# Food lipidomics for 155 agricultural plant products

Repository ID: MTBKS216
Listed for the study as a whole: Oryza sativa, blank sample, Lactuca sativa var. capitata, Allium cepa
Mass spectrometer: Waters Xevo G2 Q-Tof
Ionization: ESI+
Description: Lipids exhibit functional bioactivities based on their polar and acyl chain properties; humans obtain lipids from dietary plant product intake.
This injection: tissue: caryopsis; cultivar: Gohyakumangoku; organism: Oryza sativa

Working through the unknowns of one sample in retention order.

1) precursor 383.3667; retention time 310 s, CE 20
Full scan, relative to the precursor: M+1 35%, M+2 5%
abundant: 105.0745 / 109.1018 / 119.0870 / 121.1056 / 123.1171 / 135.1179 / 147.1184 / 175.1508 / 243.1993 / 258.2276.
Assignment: Ion formula probably C28H47+. Much of the strong signal is not assigned to this ion.

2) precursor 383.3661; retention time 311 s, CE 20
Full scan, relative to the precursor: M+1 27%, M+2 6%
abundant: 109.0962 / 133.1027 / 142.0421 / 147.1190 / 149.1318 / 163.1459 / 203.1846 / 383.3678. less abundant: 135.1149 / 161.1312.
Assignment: Ion formula probably C28H47+. Much of the strong signal is not assigned to this ion.

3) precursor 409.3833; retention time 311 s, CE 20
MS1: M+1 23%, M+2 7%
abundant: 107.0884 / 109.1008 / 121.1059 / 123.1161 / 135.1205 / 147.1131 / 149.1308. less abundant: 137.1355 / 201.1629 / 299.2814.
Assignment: Ion formula probably C30H49+. May be an in-source fragment. Much of the strong signal is not assigned to this ion.

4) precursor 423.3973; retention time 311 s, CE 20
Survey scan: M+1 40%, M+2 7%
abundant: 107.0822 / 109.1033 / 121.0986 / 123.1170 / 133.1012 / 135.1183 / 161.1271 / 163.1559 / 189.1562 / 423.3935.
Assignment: By mass alone: 163.1559 C6H19N4O+, 133.1012 C10H13+, 123.1170 C9H15+.

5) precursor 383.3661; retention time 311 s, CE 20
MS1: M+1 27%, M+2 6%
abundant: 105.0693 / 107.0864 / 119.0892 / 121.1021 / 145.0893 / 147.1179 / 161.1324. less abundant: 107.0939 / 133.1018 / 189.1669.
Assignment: Ion formula probably C28H47+.
Assigned peaks: 161.1324 C12H17+; 147.1179 C11H15+; 133.1018 C10H13+; 121.1021 C9H13+; 107.0864 C8H11+; 105.0693 C8H9+

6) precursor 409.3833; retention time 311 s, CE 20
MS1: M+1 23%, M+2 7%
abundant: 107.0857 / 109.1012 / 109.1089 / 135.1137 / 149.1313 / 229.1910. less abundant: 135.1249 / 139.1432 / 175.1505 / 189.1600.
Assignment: Ion formula probably C30H49+. May be an in-source fragment. Much of the strong signal is not assigned to this ion.

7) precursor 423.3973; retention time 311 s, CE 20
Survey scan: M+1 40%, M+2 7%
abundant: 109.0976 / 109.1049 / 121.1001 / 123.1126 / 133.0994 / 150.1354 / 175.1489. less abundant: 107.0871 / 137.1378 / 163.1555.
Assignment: Ion formula probably C31H51+. This scan alone may not settle the call. Much of the strong signal is not assigned to this ion.

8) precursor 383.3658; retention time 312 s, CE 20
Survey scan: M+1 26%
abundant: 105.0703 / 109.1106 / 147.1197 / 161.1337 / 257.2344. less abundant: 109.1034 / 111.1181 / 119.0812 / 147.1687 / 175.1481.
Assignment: Ion formula probably C28H47+. Much of the strong signal is not assigned to this ion.

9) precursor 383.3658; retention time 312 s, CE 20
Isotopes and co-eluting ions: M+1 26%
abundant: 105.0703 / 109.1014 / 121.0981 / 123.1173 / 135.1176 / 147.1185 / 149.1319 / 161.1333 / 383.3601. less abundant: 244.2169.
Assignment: By mass alone: 161.1333 C12H17+, 135.1176 C10H15+, 123.1173 C9H15+, 109.1014 C8H13+, 105.0703 C8H9+.

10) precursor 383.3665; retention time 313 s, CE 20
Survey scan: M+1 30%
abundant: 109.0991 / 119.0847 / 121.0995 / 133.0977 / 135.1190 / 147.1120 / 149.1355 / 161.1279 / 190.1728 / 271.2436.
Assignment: By mass alone: 147.1120 C6H15N2O2+.

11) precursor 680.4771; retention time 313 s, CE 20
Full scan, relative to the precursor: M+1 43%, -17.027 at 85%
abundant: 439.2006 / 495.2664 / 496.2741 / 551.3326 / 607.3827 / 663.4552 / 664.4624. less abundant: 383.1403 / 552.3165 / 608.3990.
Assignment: Likely Tris(2,4-di-tert-butylphenyl)phosphate, CC(C)(C)c1ccc(OP(=O)(Oc2ccc(C(C)(C)C)cc2C(C)(C)C)Oc2ccc(C(C)(C)C)cc2C(C)(C)C)c(C(C)(C)C)c1 (C42H63O4P, [M+NH4]+).
Candidates for C42H63O4P [M+NH4]+, with the chance of each: 70% Tris(2,4-di-tert-butylphenyl)phosphate, CC(C)(C)c1ccc(OP(=O)(Oc2ccc(C(C)(C)C)cc2C(C)(C)C)Oc2ccc(C(C)(C)C)cc2C(C)(C)C)c(C(C)(C)C)c1; 30% not listed
Assigned peaks: 663.4552 C42H64O4P+ (NH3 lost); 551.3326 C34H48O4P+; 495.2664 C30H40O4P+; 439.2006 C26H32O4P+; 383.1403 C22H24O4P+

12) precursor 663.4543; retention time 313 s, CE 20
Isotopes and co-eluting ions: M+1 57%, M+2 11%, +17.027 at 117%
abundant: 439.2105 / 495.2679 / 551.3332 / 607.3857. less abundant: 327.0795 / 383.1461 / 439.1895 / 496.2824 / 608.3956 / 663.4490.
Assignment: Composition C42H64O4P+; not identified further. This scan alone may not settle the call.

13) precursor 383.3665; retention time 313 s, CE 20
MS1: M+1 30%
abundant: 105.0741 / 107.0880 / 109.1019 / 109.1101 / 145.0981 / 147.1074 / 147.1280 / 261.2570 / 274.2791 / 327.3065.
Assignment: Ion formula probably C28H47+. This scan alone may not settle the call. Much of the strong signal is not assigned to this ion.

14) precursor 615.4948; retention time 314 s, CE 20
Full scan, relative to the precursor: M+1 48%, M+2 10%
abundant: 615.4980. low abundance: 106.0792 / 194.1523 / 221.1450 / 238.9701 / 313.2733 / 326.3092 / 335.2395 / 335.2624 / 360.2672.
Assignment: Composition C37H68NaO5+; not identified further. This ion alone may not settle the call.

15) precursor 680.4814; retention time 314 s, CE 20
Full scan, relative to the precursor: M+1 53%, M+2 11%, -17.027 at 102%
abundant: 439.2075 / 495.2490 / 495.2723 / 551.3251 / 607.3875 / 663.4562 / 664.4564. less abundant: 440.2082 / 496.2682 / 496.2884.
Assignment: Composition C42H67NO4P+; not identified further. This ion alone may not settle the call.

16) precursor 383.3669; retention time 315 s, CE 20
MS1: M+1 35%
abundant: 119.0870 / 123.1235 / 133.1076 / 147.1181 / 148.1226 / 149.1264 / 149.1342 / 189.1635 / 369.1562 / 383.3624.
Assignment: Ion formula probably C28H47+. Much of the strong signal is not assigned to this ion.

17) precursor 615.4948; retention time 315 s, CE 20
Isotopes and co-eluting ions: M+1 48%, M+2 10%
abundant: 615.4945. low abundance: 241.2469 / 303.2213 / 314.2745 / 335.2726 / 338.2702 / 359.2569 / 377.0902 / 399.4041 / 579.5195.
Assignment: Composition C37H68NaO5+; not identified further. This ion alone may not settle the call.

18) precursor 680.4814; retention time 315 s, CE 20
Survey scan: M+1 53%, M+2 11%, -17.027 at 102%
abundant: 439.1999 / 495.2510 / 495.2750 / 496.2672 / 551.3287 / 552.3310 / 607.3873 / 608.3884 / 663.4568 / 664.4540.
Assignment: Ion formula probably C42H67NO4P+.
Assigned peaks: 664.4540 C41H63NO4P+ (CH4 lost); 663.4568 C42H64O4P+ (NH3 lost); 607.3873 C38H56O4P+ (C4H11N lost); 551.3287 C34H48O4P+; 439.1999 C26H32O4P+

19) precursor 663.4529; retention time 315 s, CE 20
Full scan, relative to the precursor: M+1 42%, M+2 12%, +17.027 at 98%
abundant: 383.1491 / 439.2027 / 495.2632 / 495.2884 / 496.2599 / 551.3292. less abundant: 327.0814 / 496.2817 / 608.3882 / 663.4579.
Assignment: Ion formula probably C42H64O4P+. Likely class: Organic phosphoric acids and derivatives.
Candidates for C42H63O4P [M+H]+, with the chance of each: 47% Tris(2,4-di-tert-butylphenyl)phosphate, CC(C)(C)c1ccc(OP(=O)(Oc2ccc(C(C)(C)C)cc2C(C)(C)C)Oc2ccc(C(C)(C)C)cc2C(C)(C)C)c(C(C)(C)C)c1; 53% not listed
Assigned peaks: 663.4579 C42H64O4P+ precursor; 551.3292 C34H48O4P+; 495.2632 C30H40O4P+; 439.2027 C26H32O4P+

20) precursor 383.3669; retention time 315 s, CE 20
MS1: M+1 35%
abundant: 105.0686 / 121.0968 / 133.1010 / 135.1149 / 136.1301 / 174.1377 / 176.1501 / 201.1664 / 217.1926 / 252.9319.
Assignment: Ion formula probably C28H47+. This scan alone may not settle the call. Much of the strong signal is not assigned to this ion.

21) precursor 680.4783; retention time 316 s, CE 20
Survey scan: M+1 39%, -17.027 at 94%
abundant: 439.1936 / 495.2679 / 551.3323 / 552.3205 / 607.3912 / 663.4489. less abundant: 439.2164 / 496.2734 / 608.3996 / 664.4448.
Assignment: Ion formula probably C42H67NO4P+.
Assigned peaks: 664.4448 C41H63NO4P+ (CH4 lost); 663.4489 C42H64O4P+ (NH3 lost); 607.3912 C38H56O4P+ (C4H11N lost); 552.3205 C33H47NO4P+; 551.3323 C34H48O4P+; 495.2679 C30H40O4P+

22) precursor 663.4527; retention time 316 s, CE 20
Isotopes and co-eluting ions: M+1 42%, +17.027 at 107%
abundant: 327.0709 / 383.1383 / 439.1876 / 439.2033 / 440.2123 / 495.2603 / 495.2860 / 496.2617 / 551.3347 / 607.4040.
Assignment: Composition C42H64O4P+; not identified further. This scan alone may not settle the call. Much of the strong signal is not assigned to this ion.

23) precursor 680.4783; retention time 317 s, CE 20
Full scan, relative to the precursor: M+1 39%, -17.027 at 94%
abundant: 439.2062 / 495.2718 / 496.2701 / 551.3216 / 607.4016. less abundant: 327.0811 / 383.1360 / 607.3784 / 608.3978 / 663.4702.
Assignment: Composition C42H67NO4P+; not identified further. This ion alone may not settle the call. Much of the strong signal is not assigned to this ion.

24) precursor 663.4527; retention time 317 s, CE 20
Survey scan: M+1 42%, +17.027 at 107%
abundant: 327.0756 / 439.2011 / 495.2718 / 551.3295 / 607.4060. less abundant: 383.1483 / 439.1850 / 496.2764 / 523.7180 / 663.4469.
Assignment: Ion formula probably C42H64O4P+.

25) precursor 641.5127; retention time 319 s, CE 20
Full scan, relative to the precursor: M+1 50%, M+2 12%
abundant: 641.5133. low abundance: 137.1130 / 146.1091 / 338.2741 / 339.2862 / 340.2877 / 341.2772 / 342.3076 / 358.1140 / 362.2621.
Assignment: Composition C39H70NaO5+; not identified further. This ion alone may not settle the call.

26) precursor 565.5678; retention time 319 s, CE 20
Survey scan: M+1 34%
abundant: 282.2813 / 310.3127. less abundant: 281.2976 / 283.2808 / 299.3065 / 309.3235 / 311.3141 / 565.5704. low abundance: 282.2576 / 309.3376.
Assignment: [M+H]+ of C36H72N2O2; probably N-[2-(hexadecanoylamino)ethyl]octadecanamide, CCCCCCCCCCCCCCCCCC(=O)NCCNC(=O)CCCCCCCCCCCCCCC or a near isomer. Likely class: Fatty Acyls.
Candidates for C36H72N2O2 [M+H]+, with the chance of each: 73% N-[2-(hexadecanoylamino)ethyl]octadecanamide, CCCCCCCCCCCCCCCCCC(=O)NCCNC(=O)CCCCCCCCCCCCCCC; 27% not listed
Assigned peaks: 565.5704 C36H73N2O2+ precursor; 310.3127 C20H40NO+; 299.3065 C18H39N2O+; 282.2813 C18H36NO+

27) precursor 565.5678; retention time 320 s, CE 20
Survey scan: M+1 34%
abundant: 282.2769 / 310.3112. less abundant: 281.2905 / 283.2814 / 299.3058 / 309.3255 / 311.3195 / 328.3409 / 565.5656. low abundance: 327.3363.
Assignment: [M+H]+ of C36H72N2O2; probably N-[2-(hexadecanoylamino)ethyl]octadecanamide, CCCCCCCCCCCCCCCCCC(=O)NCCNC(=O)CCCCCCCCCCCCCCC or a near isomer.
Candidates for C36H72N2O2 [M+H]+, with the chance of each: 72% N-[2-(hexadecanoylamino)ethyl]octadecanamide, CCCCCCCCCCCCCCCCCC(=O)NCCNC(=O)CCCCCCCCCCCCCCC; 28% not listed
Assigned peaks: 565.5656 C36H73N2O2+ precursor; 327.3363 C20H43N2O+; 310.3112 C20H40NO+; 309.3255 C20H41N2+; 299.3058 C18H39N2O+; 282.2769 C18H36NO+

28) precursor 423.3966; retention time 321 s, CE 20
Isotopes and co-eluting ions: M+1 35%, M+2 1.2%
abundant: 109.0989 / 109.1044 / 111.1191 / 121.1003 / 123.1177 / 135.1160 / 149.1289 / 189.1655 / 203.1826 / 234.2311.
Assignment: Ion formula probably C31H51+. Much of the strong signal is not assigned to this ion.

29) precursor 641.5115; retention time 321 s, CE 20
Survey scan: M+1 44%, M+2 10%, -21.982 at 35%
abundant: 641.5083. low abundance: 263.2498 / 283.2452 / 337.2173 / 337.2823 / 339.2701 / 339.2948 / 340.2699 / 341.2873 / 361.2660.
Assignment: Ion formula probably C39H70NaO5+. This ion alone may not settle the call.

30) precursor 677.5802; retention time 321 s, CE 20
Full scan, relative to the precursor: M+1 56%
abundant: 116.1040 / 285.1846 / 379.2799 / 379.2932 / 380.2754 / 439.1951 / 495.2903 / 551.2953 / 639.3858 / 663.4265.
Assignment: Composition C41H77N2O5+; not identified further. This ion alone may not settle the call. Much of the strong signal is not assigned to this ion.
